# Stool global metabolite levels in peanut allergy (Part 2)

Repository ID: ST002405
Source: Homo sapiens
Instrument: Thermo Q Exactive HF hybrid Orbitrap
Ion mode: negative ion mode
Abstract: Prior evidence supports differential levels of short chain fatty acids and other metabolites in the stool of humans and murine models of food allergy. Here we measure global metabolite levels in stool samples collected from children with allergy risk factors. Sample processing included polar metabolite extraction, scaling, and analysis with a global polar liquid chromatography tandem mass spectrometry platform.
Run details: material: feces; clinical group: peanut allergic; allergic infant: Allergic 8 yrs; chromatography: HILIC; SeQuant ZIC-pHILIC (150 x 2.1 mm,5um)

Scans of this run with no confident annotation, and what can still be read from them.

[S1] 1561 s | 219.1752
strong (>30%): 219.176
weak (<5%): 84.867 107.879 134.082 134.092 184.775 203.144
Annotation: Tentative composition C15H23O-.

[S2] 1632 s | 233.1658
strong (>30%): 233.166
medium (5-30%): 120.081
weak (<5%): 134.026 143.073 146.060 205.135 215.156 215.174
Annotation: Mass differences fit H2O to 215.156. Assigned ions: 215.156 C14H19N2-, 205.135 C12H17N2O-. C14H21N2O-; most likely C14H22N2O as [M-H]-. No structure assigned.

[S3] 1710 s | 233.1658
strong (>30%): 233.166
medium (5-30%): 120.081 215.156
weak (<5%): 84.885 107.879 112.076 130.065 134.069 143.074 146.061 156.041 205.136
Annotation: Mass differences fit H2O to 215.156. C14H21N2O-; most likely C14H22N2O as [M-H]-. No structure assigned.

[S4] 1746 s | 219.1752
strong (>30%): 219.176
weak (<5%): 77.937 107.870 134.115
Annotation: Tentative composition C15H23O-.

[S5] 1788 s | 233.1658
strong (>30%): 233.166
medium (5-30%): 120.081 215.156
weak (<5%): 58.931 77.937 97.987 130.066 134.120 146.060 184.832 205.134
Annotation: Mass differences fit H2O to 215.156. Main product ions: 215.156 C14H19N2-, 130.066 C9H8N-. C14H21N2O-; most likely C14H22N2O as [M-H]-. No structure assigned.
